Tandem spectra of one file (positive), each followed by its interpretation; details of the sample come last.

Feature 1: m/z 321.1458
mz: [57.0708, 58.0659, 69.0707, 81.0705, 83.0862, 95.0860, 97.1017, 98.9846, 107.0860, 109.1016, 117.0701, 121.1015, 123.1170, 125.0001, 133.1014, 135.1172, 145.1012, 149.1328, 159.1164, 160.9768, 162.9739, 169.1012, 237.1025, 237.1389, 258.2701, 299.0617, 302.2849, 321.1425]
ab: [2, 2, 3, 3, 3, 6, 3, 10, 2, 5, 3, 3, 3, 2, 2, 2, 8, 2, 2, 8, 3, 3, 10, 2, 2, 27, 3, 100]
By mass alone: 169.1012 C13H13+, 149.1328 C11H17+, 145.1012 C11H13+, 135.1172 C10H15+, 133.1014 C10H13+, 123.1170 C9H15+, 121.1015 C9H13+, 117.0701 C9H9+, 109.1016 C8H13+, 107.0860 C8H11+, 97.1017 C7H13+, 95.0860 C7H11+, 83.0862 C6H11+, 81.0705 C6H9+, 69.0707 C5H9+, 58.0659 C3H8N+. Formula: undetermined. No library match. Retention 3.7 min.

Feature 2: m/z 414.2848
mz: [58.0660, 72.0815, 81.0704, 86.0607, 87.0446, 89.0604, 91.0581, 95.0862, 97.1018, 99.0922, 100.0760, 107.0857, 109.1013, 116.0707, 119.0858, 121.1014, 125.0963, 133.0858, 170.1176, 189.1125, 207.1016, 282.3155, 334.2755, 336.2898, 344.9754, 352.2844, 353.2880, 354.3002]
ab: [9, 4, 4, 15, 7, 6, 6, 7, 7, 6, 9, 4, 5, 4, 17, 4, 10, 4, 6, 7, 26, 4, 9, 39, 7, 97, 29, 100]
Tentative composition C22H40NO6+. Retention 3.7 min.
Peaks:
- 58.0660 = C3H8N+
- 72.0815 = C4H10N+
- 81.0704 = C6H9+
- 86.0607 = C4H8NO+
- 87.0446 = C4H7O2+
- 95.0862 = C7H11+
- 97.1018 = C7H13+
- 100.0760 = C5H10NO+
- 109.1013 = C8H13+
- 116.0707 = C5H10NO2+
- 119.0858 = C9H11+
- 121.1014 = C9H13+
- 125.0963 = C8H13O+
- 170.1176 = C9H16NO2+
- 189.1125 = C9H17O4+
- 207.1016 = C12H15O3+
- 282.3155 = C19H40N+
- 334.2755 = C21H36NO2+
- 336.2898 = C21H38NO2+
- 352.2844 = C21H38NO3+

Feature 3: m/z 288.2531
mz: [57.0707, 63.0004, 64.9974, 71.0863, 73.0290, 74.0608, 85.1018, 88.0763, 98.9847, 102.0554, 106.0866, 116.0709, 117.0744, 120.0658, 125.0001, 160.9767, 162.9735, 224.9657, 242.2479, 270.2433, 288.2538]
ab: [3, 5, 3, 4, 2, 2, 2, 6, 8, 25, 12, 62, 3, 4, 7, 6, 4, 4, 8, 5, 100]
Tentatively 2-(dodecylamino)-3-hydroxybutanoic acid, CCCCCCCCCCCCNC(C(=O)O)C(C)O or a related isomer (C16H33NO3, [M+H]+). Retention 3.7 min.
Peaks:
- 57.0707 = C4H9+
- 71.0863 = C5H11+
- 88.0763 = C4H10NO+
- 102.0554 = C4H8NO2+
- 106.0866 = C4H12NO2+
- 116.0709 = C5H10NO2+
- 120.0658 = C4H10NO3+
- 242.2479 = C15H32NO+
- 270.2433 = C16H32NO2+
- 288.2538 = C16H34NO3+ (precursor)
Ranked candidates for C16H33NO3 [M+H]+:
- 2-(dodecylamino)-3-hydroxybutanoic acid, CCCCCCCCCCCCNC(C(=O)O)C(C)O: 0.55
- something else: 0.45

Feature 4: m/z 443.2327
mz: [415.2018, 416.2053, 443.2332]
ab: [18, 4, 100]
Tentative composition C28H31N2O3+. Class: Benzopyrans. Retention 3.7 min.
Peaks:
- 415.2018 = C26H27N2O3+
- 443.2332 = C28H31N2O3+ (precursor)

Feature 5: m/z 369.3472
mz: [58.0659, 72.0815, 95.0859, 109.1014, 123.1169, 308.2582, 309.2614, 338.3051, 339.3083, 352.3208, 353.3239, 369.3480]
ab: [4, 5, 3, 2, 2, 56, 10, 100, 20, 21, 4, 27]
C22H45N2O2+; most likely C22H44N2O2 as [M+H]+. No structure assigned. Retention 3.7 min.
Peaks:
- 58.0659 = C3H8N+
- 72.0815 = C4H10N+
- 338.3051 = C21H40NO2+
- 352.3208 = C22H42NO2+
- 369.3480 = C22H45N2O2+ (precursor)

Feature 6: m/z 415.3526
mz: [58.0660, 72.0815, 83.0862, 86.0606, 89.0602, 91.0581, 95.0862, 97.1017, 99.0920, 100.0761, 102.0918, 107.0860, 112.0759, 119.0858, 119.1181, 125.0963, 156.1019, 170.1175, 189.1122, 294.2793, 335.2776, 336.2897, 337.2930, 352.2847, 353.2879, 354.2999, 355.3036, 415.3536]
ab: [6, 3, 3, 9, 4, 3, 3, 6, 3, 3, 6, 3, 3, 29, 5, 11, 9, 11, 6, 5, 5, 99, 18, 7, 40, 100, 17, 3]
C23H47N2O4+; most likely C23H46N2O4 as [M+H]+. No structure assigned. Retention 3.8 min.

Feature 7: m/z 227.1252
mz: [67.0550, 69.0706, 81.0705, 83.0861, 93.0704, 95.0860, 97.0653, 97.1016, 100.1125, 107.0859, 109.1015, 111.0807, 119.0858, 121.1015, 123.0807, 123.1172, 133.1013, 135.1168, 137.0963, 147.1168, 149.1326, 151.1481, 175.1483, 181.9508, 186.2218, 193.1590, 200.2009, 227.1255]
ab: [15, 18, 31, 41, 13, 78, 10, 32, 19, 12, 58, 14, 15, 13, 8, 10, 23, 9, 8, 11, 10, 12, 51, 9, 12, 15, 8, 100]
Tentative composition C10H20NaO4+. Retention 3.7 min.
Peaks:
- 67.0550 = C5H7+
- 69.0706 = C5H9+
- 81.0705 = C6H9+
- 83.0861 = C6H11+
- 93.0704 = C7H9+
- 95.0860 = C7H11+
- 97.0653 = C6H9O+
- 97.1016 = C7H13+
- 107.0859 = C8H11+
- 109.1015 = C8H13+
- 111.0807 = C7H11O+
- 119.0858 = C9H11+
- 121.1015 = C9H13+
- 123.0807 = C8H11O+
- 123.1172 = C9H15+
- 133.1013 = C10H13+
- 135.1168 = C10H15+
- 137.0963 = C9H13O+
- 227.1255 = C10H20NaO4+ (precursor)

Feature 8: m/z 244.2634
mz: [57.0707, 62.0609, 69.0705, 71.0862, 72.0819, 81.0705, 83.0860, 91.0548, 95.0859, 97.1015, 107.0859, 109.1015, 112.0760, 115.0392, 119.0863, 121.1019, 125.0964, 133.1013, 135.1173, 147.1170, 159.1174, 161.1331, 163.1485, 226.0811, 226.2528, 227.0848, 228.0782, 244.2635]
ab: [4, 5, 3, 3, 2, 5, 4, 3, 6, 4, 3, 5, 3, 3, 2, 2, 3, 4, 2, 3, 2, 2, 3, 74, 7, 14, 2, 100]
Tentative composition C15H34NO+. Retention 3.8 min.

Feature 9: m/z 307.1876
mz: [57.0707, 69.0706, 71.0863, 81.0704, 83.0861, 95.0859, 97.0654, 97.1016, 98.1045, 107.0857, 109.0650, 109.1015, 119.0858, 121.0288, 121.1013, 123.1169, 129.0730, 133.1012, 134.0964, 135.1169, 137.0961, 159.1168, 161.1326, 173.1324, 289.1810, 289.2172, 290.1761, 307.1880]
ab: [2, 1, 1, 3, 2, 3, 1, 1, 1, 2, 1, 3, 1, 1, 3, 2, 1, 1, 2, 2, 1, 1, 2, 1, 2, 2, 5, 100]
C16H28NaO4+; most likely C16H28O4 as [M+Na]+. No structure assigned. Retention 3.8 min.
Peaks:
- 57.0707 = C4H9+
- 69.0706 = C5H9+
- 71.0863 = C5H11+
- 81.0704 = C6H9+
- 83.0861 = C6H11+
- 95.0859 = C7H11+
- 97.0654 = C6H9O+
- 97.1016 = C7H13+
- 107.0857 = C8H11+
- 109.0650 = C7H9O+
- 109.1015 = C8H13+
- 119.0858 = C9H11+
- 121.0288 = C7H5O2+
- 121.1013 = C9H13+
- 123.1169 = C9H15+
- 133.1012 = C10H13+
- 135.1169 = C10H15+
- 137.0961 = C9H13O+
- 159.1168 = C12H15+
- 161.1326 = C12H17+
- 173.1324 = C13H17+
- 307.1880 = C16H28NaO4+ (precursor)

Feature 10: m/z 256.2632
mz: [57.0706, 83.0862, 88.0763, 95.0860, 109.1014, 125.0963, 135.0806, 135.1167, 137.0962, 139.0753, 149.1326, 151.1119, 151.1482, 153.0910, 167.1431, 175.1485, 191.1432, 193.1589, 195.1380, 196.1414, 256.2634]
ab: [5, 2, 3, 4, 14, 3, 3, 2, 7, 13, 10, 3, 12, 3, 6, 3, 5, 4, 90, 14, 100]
By mass alone: 57.0706 C4H9+. Formula: undetermined. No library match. Retention 3.7 min.

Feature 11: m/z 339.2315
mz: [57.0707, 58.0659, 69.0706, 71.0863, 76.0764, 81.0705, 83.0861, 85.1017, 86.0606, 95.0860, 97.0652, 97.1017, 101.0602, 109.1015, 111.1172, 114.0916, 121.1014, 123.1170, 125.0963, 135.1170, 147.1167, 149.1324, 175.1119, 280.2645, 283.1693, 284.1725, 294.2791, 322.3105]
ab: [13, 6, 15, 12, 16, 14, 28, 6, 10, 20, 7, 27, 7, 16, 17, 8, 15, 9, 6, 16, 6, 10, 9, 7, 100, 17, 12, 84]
Tentative composition C23H31O2+. This scan alone may not settle the call. Retention 3.7 min.
Peaks:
- 57.0707 = C4H9+
- 69.0706 = C5H9+
- 71.0863 = C5H11+
- 81.0705 = C6H9+
- 83.0861 = C6H11+
- 85.1017 = C6H13+
- 95.0860 = C7H11+
- 97.0652 = C6H9O+
- 97.1017 = C7H13+
- 101.0602 = C5H9O2+
- 109.1015 = C8H13+
- 111.1172 = C8H15+
- 121.1014 = C9H13+
- 123.1170 = C9H15+
- 125.0963 = C8H13O+
- 135.1170 = C10H15+
- 147.1167 = C11H15+
- 149.1324 = C11H17+
- 175.1119 = C12H15O+
- 283.1693 = C19H23O2+

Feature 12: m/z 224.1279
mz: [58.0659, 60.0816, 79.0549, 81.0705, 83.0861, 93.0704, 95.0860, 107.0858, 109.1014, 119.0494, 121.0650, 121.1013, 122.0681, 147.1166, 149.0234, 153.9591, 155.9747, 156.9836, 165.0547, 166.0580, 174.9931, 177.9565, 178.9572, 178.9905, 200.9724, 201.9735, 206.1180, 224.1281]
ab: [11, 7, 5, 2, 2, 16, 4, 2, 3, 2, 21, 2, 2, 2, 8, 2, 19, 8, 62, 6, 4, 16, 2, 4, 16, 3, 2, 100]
Tentative composition C12H18NO3+. Retention 3.8 min.
Peaks:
- 58.0659 = C3H8N+
- 60.0816 = C3H10N+
- 79.0549 = C6H7+
- 93.0704 = C7H9+
- 95.0860 = C7H11+
- 109.1014 = C8H13+
- 121.0650 = C8H9O+
- 165.0547 = C9H9O3+
- 224.1281 = C12H18NO3+ (precursor)

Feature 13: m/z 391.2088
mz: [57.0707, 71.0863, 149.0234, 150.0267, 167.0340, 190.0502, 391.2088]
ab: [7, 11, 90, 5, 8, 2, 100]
By mass alone: 71.0863 C5H11+, 57.0707 C4H9+. Formula: undetermined. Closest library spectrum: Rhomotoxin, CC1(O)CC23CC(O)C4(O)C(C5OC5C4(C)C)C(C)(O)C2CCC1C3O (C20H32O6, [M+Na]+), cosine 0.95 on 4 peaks; too weak to name it. Retention 3.7 min.

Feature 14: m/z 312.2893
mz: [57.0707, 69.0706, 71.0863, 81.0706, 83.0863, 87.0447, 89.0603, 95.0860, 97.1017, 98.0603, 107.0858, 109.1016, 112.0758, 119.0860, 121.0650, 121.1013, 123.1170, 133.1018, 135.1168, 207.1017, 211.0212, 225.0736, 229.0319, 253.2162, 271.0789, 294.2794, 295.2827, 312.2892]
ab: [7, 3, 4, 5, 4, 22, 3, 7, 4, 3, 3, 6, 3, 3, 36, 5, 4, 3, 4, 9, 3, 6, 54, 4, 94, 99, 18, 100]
Tentative composition C19H38NO2+. Retention 3.7 min.

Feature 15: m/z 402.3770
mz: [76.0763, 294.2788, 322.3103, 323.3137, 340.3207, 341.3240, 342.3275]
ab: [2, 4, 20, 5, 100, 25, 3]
Tentatively CCCCCCC(O)CCCCCCCCCCC(=O)NCCC[N+](C)(C)[O-] or a related isomer (C23H48N2O3, [M+H]+). The selected precursor is its M+1 isotope peak. Retention 3.8 min.

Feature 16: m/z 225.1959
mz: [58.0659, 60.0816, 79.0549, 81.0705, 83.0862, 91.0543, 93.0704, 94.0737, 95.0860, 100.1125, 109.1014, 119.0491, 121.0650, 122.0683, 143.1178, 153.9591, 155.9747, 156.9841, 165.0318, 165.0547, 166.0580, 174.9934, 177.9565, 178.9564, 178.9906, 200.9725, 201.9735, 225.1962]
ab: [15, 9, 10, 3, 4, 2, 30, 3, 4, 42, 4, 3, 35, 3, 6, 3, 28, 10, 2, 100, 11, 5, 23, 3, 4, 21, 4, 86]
Tentative composition C13H25N2O+. Retention 3.7 min.

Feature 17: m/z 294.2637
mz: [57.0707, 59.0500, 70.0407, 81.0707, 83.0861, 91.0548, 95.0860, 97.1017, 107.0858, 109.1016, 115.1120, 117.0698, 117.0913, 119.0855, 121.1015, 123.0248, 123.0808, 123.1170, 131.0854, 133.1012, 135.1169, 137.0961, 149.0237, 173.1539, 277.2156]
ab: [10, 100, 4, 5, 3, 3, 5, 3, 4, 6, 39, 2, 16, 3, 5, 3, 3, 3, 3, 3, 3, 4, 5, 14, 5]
C15H36NO4+; most likely C15H32O4 as [M+NH4]+. No structure assigned. This scan alone may not settle the call. Retention 3.8 min.
Peaks:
- 57.0707 = C4H9+
- 59.0500 = C3H7O+
- 81.0707 = C6H9+
- 95.0860 = C7H11+
- 109.1016 = C8H13+
- 115.1120 = C7H15O+
- 117.0913 = C6H13O2+
- 121.1015 = C9H13+

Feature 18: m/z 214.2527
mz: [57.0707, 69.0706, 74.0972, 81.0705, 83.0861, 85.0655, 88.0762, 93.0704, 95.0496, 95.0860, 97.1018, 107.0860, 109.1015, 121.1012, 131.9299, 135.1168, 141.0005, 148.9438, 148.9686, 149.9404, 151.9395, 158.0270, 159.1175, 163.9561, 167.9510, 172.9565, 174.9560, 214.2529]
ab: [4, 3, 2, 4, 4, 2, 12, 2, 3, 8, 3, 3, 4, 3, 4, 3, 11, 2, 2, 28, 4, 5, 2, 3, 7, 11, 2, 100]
Tentative composition C14H32N+. This scan alone may not settle the call. Retention 3.8 min.

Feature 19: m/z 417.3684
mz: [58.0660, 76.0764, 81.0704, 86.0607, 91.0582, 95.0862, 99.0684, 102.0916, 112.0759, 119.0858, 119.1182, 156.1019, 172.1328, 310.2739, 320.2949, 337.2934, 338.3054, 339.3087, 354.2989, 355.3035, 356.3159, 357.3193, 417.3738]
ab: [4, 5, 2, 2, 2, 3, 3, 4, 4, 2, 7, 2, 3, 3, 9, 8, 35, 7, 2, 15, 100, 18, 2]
Tentative formulas, best first: C23H49N2O4+ 0.87. If right, neutral C23H48N2O4, [M+H]+. If C23H49N2O4+: main product ions: 356.3159 C21H42NO3+, 338.3054 C21H40NO2+, 320.2949 C21H38NO+, 119.1182 C5H15N2O+, 102.0916 C5H12NO+, 76.0764 C3H10NO+. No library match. Retention 3.7 min.

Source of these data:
Species: Mus musculus
Acquired on: Q Exactive Plus
Study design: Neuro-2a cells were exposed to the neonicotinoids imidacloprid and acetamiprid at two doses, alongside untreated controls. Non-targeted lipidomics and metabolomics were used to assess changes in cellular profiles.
Treatment: acetamiprid
Material: cells
Strain: Neuro-2a
Title: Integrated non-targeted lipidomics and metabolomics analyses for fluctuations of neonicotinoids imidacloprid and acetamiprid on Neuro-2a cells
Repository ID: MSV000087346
